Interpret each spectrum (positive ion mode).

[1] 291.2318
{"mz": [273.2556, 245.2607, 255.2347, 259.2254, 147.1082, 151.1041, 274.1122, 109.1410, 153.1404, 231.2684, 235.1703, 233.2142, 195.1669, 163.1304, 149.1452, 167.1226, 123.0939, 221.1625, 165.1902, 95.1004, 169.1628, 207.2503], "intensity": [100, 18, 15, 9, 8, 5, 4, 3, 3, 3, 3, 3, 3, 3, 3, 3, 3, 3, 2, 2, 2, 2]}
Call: Composition C19H31O2+; not identified further. This scan alone may not settle the call. Much of the strong signal is not assigned to this ion. Elutes at 1155 s.

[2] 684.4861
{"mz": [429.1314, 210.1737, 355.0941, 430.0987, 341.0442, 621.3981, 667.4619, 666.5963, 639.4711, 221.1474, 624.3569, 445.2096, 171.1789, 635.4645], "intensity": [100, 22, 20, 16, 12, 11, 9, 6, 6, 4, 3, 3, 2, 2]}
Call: Likely siloxane background ion. This scan alone may not settle the call. Confidence 0.93. Elutes at 1157 s.

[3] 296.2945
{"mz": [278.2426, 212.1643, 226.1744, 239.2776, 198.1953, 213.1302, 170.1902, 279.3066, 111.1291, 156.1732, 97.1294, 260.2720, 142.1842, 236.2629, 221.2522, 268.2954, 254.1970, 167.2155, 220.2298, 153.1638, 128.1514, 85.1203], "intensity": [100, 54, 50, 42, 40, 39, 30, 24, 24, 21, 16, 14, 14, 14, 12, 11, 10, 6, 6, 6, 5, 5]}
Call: Best ion formula, uncertain: C19H38NO+. Much of the strong signal is not assigned to this ion. Elutes at 1160 s.

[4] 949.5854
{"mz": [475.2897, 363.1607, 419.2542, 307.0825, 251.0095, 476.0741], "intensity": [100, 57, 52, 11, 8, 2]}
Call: Best ion formula, uncertain: C56H87O8P2+. This scan alone may not settle the call. Confidence 0.74. Elutes at 1164 s.
Possible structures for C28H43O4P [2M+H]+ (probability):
- bis(2,4-ditert-butylphenyl) hydrogen phosphate, CC(C)(C)c1ccc(OP(=O)(O)Oc2ccc(C(C)(C)C)cc2C(C)(C)C)c(C(C)(C)C)c1 0.29
- bis(2,6-ditert-butylphenyl) hydrogen phosphate, CC(C)(C)c1cccc(C(C)(C)C)c1OP(=O)(O)Oc1c(C(C)(C)C)cccc1C(C)(C)C 0.03
- not listed 0.68
Peak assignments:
- 363.1607 C23H23O4+

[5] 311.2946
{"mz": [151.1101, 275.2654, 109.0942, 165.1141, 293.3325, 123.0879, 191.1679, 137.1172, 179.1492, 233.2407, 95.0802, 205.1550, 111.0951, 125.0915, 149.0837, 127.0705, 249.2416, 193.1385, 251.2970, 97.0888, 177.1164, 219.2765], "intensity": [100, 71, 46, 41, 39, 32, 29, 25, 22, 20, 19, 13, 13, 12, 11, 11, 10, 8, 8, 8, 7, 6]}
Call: Best ion formula, uncertain: C20H39O2+. Much of the strong signal is not assigned to this ion. Elutes at 1165 s.

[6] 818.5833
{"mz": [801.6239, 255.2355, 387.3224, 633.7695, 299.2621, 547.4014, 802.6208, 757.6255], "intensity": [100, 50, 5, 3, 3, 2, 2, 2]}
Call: Composition C40H84NO15+; not identified further. This scan alone may not settle the call. Much of the strong signal is not assigned to this ion. Elutes at 1166 s.

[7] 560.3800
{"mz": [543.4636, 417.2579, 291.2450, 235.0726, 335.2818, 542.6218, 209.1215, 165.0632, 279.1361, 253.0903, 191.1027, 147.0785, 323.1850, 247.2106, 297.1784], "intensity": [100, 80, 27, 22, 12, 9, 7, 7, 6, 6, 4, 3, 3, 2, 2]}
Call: Best ion formula, uncertain: C29H54NO9+. This scan alone may not settle the call. Much of the strong signal is not assigned to this ion. Elutes at 1170 s.

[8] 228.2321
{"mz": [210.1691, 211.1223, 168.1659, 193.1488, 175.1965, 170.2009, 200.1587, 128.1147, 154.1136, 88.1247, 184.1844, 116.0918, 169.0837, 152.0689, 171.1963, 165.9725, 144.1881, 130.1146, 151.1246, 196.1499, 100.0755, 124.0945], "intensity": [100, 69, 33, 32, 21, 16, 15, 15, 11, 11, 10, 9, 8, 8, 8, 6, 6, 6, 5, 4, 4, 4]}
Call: Best ion formula, uncertain: C14H30NO+. This scan alone may not settle the call. Much of the strong signal is not assigned to this ion. Elutes at 1172 s.

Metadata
Organism: Homo sapiens
MS platform: LTQ Orbitrap Velos
Study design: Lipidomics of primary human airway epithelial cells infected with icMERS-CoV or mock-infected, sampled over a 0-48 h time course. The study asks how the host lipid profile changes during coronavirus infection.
Sample metadata: time: 0 h; material: primary human airway epithelial cells; method: lipidomics LC-MS/MS positive mode, HSS T3 column, LTQ Orbitrap Velos; treatment: icMERS-CoV infection
Project: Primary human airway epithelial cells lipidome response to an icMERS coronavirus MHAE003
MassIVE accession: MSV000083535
